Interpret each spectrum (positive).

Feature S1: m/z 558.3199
86.0965/0.15 (C5H12N+)
104.1069/0.19 (C5H14NO+)
117.0908/0.19 (C6H13O2+)
125.0003/0.05 (C2H6O4P+)
175.1327/0.05 (C9H19O3+)
184.0732/1.00 (C5H15NO4P+)
190.1220/0.02
375.2533/0.02
522.2949/0.03
540.3058/0.09 (C28H47NO7P+)
Interpretation: Tentatively the lipid LPC 20:5;O (C28H48NO8P, [M+H]+). (p = 0.65). RT = 3.9 min

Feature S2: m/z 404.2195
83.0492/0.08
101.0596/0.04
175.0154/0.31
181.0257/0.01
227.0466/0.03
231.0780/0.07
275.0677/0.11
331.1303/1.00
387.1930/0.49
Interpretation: Likely metal adduct ion. (p = 0.57). RT = 4.4 min

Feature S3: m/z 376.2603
99.0440/0.12 (C5H7O2+)
209.1287/0.04 (C11H17N2O2+)
218.1281/0.02 (C12H16N3O+)
275.1747/0.03 (C16H23N2O2+)
279.2321/0.02 (C18H31O2+)
292.2015/0.04 (C16H26N3O2+)
293.1852/0.05 (C16H25N2O3+)
296.2577/0.02
302.1863/0.13 (C17H24N3O2+)
376.2591/1.00 (C21H34N3O3+ precursor)
Interpretation: Best ion formula, uncertain: C21H34N3O3+. (p = 0.63). RT = 4.3 min.
Possible structures for C21H33N3O3 [M+H]+ (probability): CC(C)(C)C(=O)Nc1cc(NC(=O)C(C)(C)C)cc(NC(=O)C(C)(C)C)c1: 18%; something else: 82%

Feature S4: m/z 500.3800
99.0803/0.04 (C6H11O+)
101.0961/0.04
115.0754/0.10 (C6H11O2+)
117.0909/1.00 (C6H13O2+)
175.1327/0.44 (C9H19O3+)
184.0730/0.03
233.1746/0.18 (C12H25O4+)
251.1864/0.03
291.2158/0.04
483.3496/0.09 (C24H51O9+)
Interpretation: Likely PPG (8), CC(O)COC(C)COC(C)COC(C)COC(C)COC(C)COC(C)COC(C)CO (C24H50O9, [M+NH4]+). Likely class: Organooxygen compounds. (p = 0.77). RT = 3.7 min.
Possible structures for C24H50O9 [M+NH4]+ (probability): PPG (8), CC(O)COC(C)COC(C)COC(C)COC(C)COC(C)COC(C)COC(C)CO: 77%; OCCCOCCCOCCCOCCCOCCCOCCCOCCCOCCCO: 5%; CC(O)COC(C)COC(C)COC(C)COCC(C)OCC(C)OCC(C)OCC(C)O: 4%; something else: 14%

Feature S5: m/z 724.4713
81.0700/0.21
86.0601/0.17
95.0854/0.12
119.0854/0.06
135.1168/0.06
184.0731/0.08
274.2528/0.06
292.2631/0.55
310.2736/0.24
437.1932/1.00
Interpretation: Fragments with one fitting formula: 135.1168 C10H15+, 119.0854 C9H11+, 95.0854 C7H11+, 86.0601 C4H8NO+, 81.0700 C6H9+. RT = 4.5 min

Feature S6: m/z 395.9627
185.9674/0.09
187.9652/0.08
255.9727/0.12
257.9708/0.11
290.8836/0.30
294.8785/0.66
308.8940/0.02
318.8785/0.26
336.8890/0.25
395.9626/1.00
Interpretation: Likely inorganic or metal-containing ion. (p = 0.80). RT = 2.8 min

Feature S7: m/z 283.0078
117.0572/0.13 (C8H7N+•)
143.0728/0.14 (C10H9N+•)
158.0838/0.03
187.0627/0.03
195.9755/0.03
209.9912/0.03
223.9705/0.90 (C9H7BrNO+)
237.0020/0.06 (C10H10BrN2+)
265.9810/1.00 (C11H9BrNO2+)
283.0074/0.03 (C11H12BrN2O2+ precursor)
Interpretation: [M+H]+ of C11H11BrN2O2; a weak lead is 5-Bromo-tryptophan, NC(Cc1c[nH]c2ccc(Br)cc12)C(=O)O or something close to it. (p = 0.51). RT = 2.6 min.
Possible structures for C11H11BrN2O2 [M+H]+ (probability): 5-Bromo-tryptophan, NC(Cc1c[nH]c2ccc(Br)cc12)C(=O)O: 22%; 2-amino-3-(6-bromo-1H-indol-3-yl)propanoic acid, NC(Cc1c[nH]c2cc(Br)ccc12)C(=O)O: 18%; something else: 60%

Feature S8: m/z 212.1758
110.0964/0.01
152.1432/0.39 (C10H18N+)
170.1538/1.00 (C10H20NO+)
194.1652/0.01
212.1755/0.87 (C11H22N3O+ precursor)
Interpretation: C11H22N3O+; most likely C11H21N3O as [M+H]+. No structure assigned. (p = 0.82). RT = 3.0 min

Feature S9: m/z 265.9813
115.0753/0.05
117.0572/0.29 (C8H7N+•)
143.0729/0.20 (C10H9N+•)
145.0518/0.04
169.0522/0.03
187.0627/0.04
195.9751/0.05 (C8H7BrN+)
223.9705/1.00 (C9H7BrNO+)
247.9698/0.02
265.9810/0.37 (C11H9BrNO2+ precursor)
Interpretation: C11H9BrNO2+; most likely C11H8BrNO2 as [M+H]+. No structure assigned. (p = 0.73). RT = 2.6 min

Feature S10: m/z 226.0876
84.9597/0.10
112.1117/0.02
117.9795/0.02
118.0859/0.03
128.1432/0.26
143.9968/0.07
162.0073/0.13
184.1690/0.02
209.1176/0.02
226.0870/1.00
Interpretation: Ion formula C9H17NNaO2S+; adduct and structure open. Another ion of the same compound would help confirm this. RT = 3.2 min

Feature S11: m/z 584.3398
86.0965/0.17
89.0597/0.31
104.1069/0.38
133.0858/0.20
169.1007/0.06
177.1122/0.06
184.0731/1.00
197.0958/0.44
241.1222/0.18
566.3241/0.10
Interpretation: Fragments with one fitting formula: 169.1007 C13H13+, 104.1069 C5H14NO+, 89.0597 C4H9O2+, 86.0965 C5H12N+. RT = 4.1 min

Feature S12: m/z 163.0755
84.9596/0.02
95.0489/0.03
105.0335/1.00 (C7H5O+)
122.0710/0.02
140.0298/0.15
163.0753/0.32 (C10H11O2+ precursor)
Interpretation: Ion formula C10H11O2+; adduct and structure open. (p = 0.99). RT = 3.7 min.
Possible structures (probability): CC(C)C(=O)c1ccc(O)c(O)c1 as [M+H-H2O]+: 30%; Allyl benzoate, C=CCOC(=O)c1ccccc1 as [M+H]+: 7%; 1-(7-methoxycyclohepta-1,3,4,6-tetraen-1-yl)ethanone, COC1=CC=C=CC=C1C(C)=O as [M+H]+: 4%; something else: 59%

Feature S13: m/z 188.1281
83.0856/0.11 (C6H11+)
97.1012/0.22 (C7H13+)
107.0855/0.28 (C8H11+)
124.1121/0.11 (C8H14N+)
125.0961/0.35 (C8H13O+)
135.0804/0.23 (C9H11O+)
142.1226/0.18 (C8H16NO+)
152.1069/0.09 (C9H14NO+)
153.0910/0.20 (C9H13O2+)
170.1175/1.00 (C9H16NO2+)
Interpretation: [M+H]+ of C9H17NO3; best candidate, uncertain: 9-amino-9-oxononanoic acid, NC(=O)CCCCCCCC(=O)O. (p = 0.53). RT = 2.4 min.
Possible structures for C9H17NO3 [M+H]+ (probability): 9-amino-9-oxononanoic acid, NC(=O)CCCCCCCC(=O)O: 53%; 8-amino-7-oxononanoic acid, CC(N)C(=O)CCCCCC(=O)O: 7%; 8-amino-2-methyl-8-oxooctanoic acid, CC(CCCCCC(N)=O)C(=O)O: 5%; something else: 35%

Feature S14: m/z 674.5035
89.0597/0.70 (C4H9O2+)
117.0909/0.85 (C6H13O2+)
133.0859/0.69 (C6H13O3+)
175.1332/0.40 (C9H19O3+)
177.0883/1.00
178.0921/0.26
207.0990/0.76
208.1016/0.19
283.1498/0.33
284.1545/0.26
Interpretation: Ion formula C33H72NO12+; adduct and structure open. A better scan would help confirm this. (p = 0.97). RT = 4.4 min

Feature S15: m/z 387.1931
83.0492/0.12 (C5H7O+)
101.0597/0.05 (C5H9O2+)
147.1167/0.01
175.0153/0.54
181.0258/0.01
227.0466/0.04
231.0780/0.09
275.0677/0.15 (C13H11N2O5+)
331.1303/1.00 (C17H19N2O5+)
387.1927/0.15 (C21H27N2O5+ precursor)
Interpretation: Best ion formula, uncertain: C21H27N2O5+. (p = 0.75). RT = 4.4 min

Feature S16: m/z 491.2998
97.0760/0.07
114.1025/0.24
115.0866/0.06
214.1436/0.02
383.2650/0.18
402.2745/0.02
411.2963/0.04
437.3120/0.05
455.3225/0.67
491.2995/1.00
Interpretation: Precursor loses HCl to 455.3225. Fragments with one fitting formula: 115.0866 C5H11N2O+, 97.0760 C5H9N2+. RT = 2.6 min

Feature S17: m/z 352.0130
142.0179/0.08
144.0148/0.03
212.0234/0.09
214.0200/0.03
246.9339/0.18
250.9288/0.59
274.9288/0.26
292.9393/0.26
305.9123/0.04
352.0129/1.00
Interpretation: Likely inorganic or metal-containing ion. (p = 0.80). RT = 2.7 min

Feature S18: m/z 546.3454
81.0700/0.27 (C6H9+)
95.0854/0.35 (C7H11+)
104.1068/0.30
109.1010/0.23 (C8H13+)
123.1166/0.75 (C9H15+)
255.2106/0.25 (C19H27+)
377.3210/0.40
395.3304/1.00
413.3412/0.72
475.2873/0.56 (C28H43O4S+)
Interpretation: Ion formula C28H52NO7S+; adduct and structure open. (p = 1.00). RT = 4.2 min

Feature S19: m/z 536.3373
84.0809/0.03
86.0965/0.09 (C5H12N+)
102.0548/0.04
104.1068/0.05 (C5H14NO+)
124.9998/0.04
184.0732/1.00 (C5H15NO4P+)
185.1283/0.28
241.1908/0.11
465.2881/0.08
536.3348/0.06 (C26H51NO8P+ precursor)
Interpretation: C26H51NO8P+; most likely C26H50NO8P as [M+H]+. No structure assigned. Likely class: Glycerophospholipids. (p = 0.83). RT = 4.1 min

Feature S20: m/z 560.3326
86.0965/0.17 (C5H12N+)
89.0600/0.03
104.1069/0.75 (C5H14NO+)
124.9998/0.08 (C2H6O4P+)
133.0859/0.03
171.1376/0.11 (C10H19O2+)
172.1411/0.04
184.0731/1.00 (C5H15NO4P+)
542.3217/0.11 (C28H49NO7P+)
560.3322/0.19 (C28H51NO8P+ precursor)
Interpretation: C28H51NO8P+; most likely C28H50NO8P as [M+H]+. No structure assigned. (p = 0.96). RT = 4.2 min

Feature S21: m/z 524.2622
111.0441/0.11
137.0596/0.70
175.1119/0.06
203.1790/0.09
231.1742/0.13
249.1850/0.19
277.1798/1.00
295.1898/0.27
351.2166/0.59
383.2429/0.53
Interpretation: Precursor loses C2H8NO4P to 383.2429. Formula candidates: C23H43NO10P+ (100% of fragment height); C30H38NO7+ (98% of fragment height). RT = 3.6 min

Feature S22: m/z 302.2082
75.0555/0.09 (C2H7N2O+)
86.0965/0.73 (C5H12N+)
126.1276/1.00 (C8H16N+)
132.1020/0.12 (C6H14NO2+)
143.1178/0.75 (C7H15N2O+)
143.1541/0.22 (C8H19N2+)
171.1129/0.19 (C8H15N2O2+)
189.1232/0.05 (C8H17N2O3+)
214.2272/0.04 (C12H28N3+)
225.0906/0.07
Interpretation: C14H28N3O4+; most likely C14H27N3O4 as [M+H]+. No structure assigned. A better scan would help confirm this. (p = 0.75). RT = 2.5 min.
Possible structures for C14H27N3O4 [M+H]+ (probability): Gly-Ile-Ile, CCC(C)C(NC(=O)C(NC(=O)CN)C(C)CC)C(=O)O: 12%; Gly-Leu-Ile, CCC(C)C(NC(=O)C(CC(C)C)NC(=O)CN)C(=O)O: 3%; Gly-Ile-Leu, CCC(C)C(NC(=O)CN)C(=O)NC(CC(C)C)C(=O)O: 3%; something else: 82%

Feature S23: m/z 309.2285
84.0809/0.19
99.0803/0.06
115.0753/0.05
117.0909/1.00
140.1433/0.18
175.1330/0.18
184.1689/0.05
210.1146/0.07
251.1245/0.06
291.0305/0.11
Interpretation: Fragments with one fitting formula: 140.1433 C9H18N+, 84.0809 C5H10N+. RT = 3.0 min

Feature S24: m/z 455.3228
86.0964/0.09 (C5H12N+)
91.0543/0.06 (C7H7+)
97.0760/0.07 (C5H9N2+)
114.1026/0.23 (C5H12N3+)
115.0864/0.06 (C5H11N2O+)
130.0972/0.13 (C5H12N3O+)
219.1739/0.09 (C15H23O+)
419.3021/0.07 (C23H39N4O3+)
437.3118/0.88 (C23H41N4O4+)
455.3227/1.00 (C23H43N4O5+ precursor)
Interpretation: C23H43N4O5+; most likely C23H42N4O5 as [M+H]+. No structure assigned. (p = 0.81). RT = 2.9 min

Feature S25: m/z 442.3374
99.0805/0.04 (C6H11O+)
101.0960/0.05 (C6H13O+)
115.0751/0.08 (C6H11O2+)
117.0909/1.00 (C6H13O2+)
175.1328/0.38 (C9H19O3+)
233.1747/0.14 (C12H25O4+)
251.1858/0.05 (C12H27O5+)
382.3178/0.16
425.3111/0.12 (C21H45O8+)
442.3378/0.10 (C21H48NO8+ precursor)
Interpretation: Likely PPG (7), CC(O)COC(C)COC(C)COC(C)COC(C)COC(C)COC(C)CO (C21H44O8, [M+NH4]+). (p = 0.75). RT = 3.5 min.
Possible structures for C21H44O8 [M+NH4]+ (probability): PPG (7), CC(O)COC(C)COC(C)COC(C)COC(C)COC(C)COC(C)CO: 75%; CC(O)COCC(C)OCC(C)OCC(C)OCC(C)OCC(C)OCC(C)O: 4%; something else: 21%

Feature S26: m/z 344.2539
85.0284/0.10 (C4H5O2+)
86.0965/0.94 (C5H12N+)
137.0958/0.06 (C9H13O+)
165.0907/0.14 (C10H13O2+)
185.1647/1.00 (C10H21N2O+)
213.1596/0.46 (C11H21N2O2+)
231.1711/0.05 (C11H23N2O3+)
245.1860/0.11 (C12H25N2O3+)
267.1228/0.06
344.2489/0.05
Interpretation: [M+H]+ of C17H33N3O4; a weak lead is Val-Leu-Ile, CCC(C)C(NC(=O)C(CC(C)C)NC(=O)C(N)C(C)C)C(=O)O or something close to it. (p = 0.51). RT = 2.6 min

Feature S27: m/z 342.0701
158.0726/1.00 (C11H10O+•)
159.0804/0.74 (C11H11O+)
160.0882/0.18 (C11H12O+•)
198.9752/0.14 (C8H8BrO+)
204.0781/0.44 (C12H12O3+•)
214.9704/0.12 (C8H8BrO2+)
229.1547/0.09
236.9910/0.13 (C11H10BrO+)
282.9963/0.93 (C12H12BrO3+)
342.0699/0.26 (C15H21BrNO3+ precursor)
Interpretation: Best ion formula, uncertain: C15H21BrNO3+. (p = 0.65). RT = 2.6 min

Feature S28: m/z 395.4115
84.0807/0.05 (C5H10N+ tetrahydropyridinium (piperidine type))
86.0965/0.01
126.1276/0.02
131.0814/0.02
136.1331/0.01
140.1432/0.70 (C9H18N+ (*C1CC(C)(C)NC(C)(C)C1))
239.2476/0.03
245.8654/0.02
282.2909/0.11 (C17H36N3+)
395.4104/1.00 (C24H51N4+ precursor)
Interpretation: Likely HALS: 61260-55-7, CC1(C)CC(NCCCCCCNC2CC(C)(C)NC(C)(C)C2)CC(C)(C)N1 (C24H50N4, [M+H]+). (p = 0.74). RT = 2.4 min.
Possible structures for C24H50N4 [M+H]+ (probability): HALS: 61260-55-7, CC1(C)CC(NCCCCCCNC2CC(C)(C)NC(C)(C)C2)CC(C)(C)N1: 74%; CC1NC(C)(C)CC(NCCCCCCNC2CC(C)(C)NC(C)C2C)C1C: 5%; something else: 21%

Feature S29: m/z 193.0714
75.0265/0.04 (C3H7S+)
79.0544/0.07 (C6H7+)
81.0700/0.82 (C6H9+)
83.0856/0.09 (C6H11+)
87.0263/0.05 (C4H7S+)
102.0497/0.04
115.0575/0.13 (C6H11S+)
129.0731/1.00 (C7H13S+)
130.0810/0.10
193.0713/0.19 (C8H17OS2+ precursor)
Interpretation: Best ion formula, uncertain: C8H17OS2+. (p = 0.73). RT = 2.8 min

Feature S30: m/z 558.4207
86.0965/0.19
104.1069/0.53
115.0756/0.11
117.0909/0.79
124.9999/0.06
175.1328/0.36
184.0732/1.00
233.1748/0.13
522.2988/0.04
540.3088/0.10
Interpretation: Fragments with one fitting formula: 115.0756 C6H11O2+, 104.1069 C5H14NO+, 86.0965 C5H12N+. RT = 3.9 min

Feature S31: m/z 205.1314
84.0808/0.05 (C5H10N+)
84.9597/0.05
99.9861/0.06
112.1120/0.07 (C7H14N+)
136.0992/0.11 (C8H12N2+•)
178.1200/0.53 (C9H17NNaO+)
205.1304/1.00 (C10H18N2NaO+ precursor)
Interpretation: C10H18N2NaO+; most likely C10H18N2O as [M+Na]+. No structure assigned. Another ion of the same compound would help confirm this. (p = 0.88). RT = 3.0 min

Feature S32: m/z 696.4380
87.0440/0.22 (C4H7O2+)
89.0597/1.00 (C4H9O2+ (*CCOCCO))
133.0858/0.76 (C6H13O3+ (*CCOCCOCCO))
169.9752/0.06
177.1121/0.18 (C8H17O4+ (*CCOCCOCCOCCO))
225.9451/0.07 (C3NO11+)
248.9966/0.06
Interpretation: Likely HO-PEG15-OH, OCCOCCOCCOCCOCCOCCOCCOCCOCCOCCOCCOCCOCCOCCOCCO (C30H62O16, [M+NH4]+). (p = 0.88). RT = 2.8 min.
Possible structures for C30H62O16 [M+NH4]+ (probability): HO-PEG15-OH, OCCOCCOCCOCCOCCOCCOCCOCCOCCOCCOCCOCCOCCOCCOCCO: 88%; something else: 12%

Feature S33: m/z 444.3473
83.0856/0.30 (C6H11+)
107.0854/0.47 (C8H11+)
135.1166/0.18 (C10H15+)
147.1166/0.18 (C11H15+)
153.0908/0.28 (C9H13O2+)
161.1323/0.21 (C12H17+)
171.1014/0.34 (C9H15O3+)
175.1479/0.17 (C13H19+)
257.2261/1.00 (C19H29+)
444.3469/0.78 (C28H46NO3+ precursor)
Interpretation: Best ion formula, uncertain: C28H46NO3+. (p = 0.78). RT = 3.9 min

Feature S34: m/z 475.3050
97.0760/0.06 (C5H9N2+)
114.1025/0.27
115.0864/0.06 (C5H11N2O+)
361.2847/0.06
362.2689/0.05
386.2800/0.03
404.2903/0.06
421.3166/0.07
439.3275/0.67 (C26H44N2NaO2+)
475.3041/1.00 (C26H45ClN2NaO2+ precursor)
Interpretation: Best ion formula, uncertain: C26H45ClN2NaO2+. (p = 0.51). RT = 3.1 min

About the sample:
Organism: Tunicata
Instrument: Q Exactive
Preparation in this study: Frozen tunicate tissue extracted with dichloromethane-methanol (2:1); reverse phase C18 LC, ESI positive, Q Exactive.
Run details: material: tunicate tissue; method: C18 reverse phase, ESI positive, Q Exactive; extract: dichloromethane-methanol (2:1)
Dataset: IIN OSU South African Tunicate samples curated
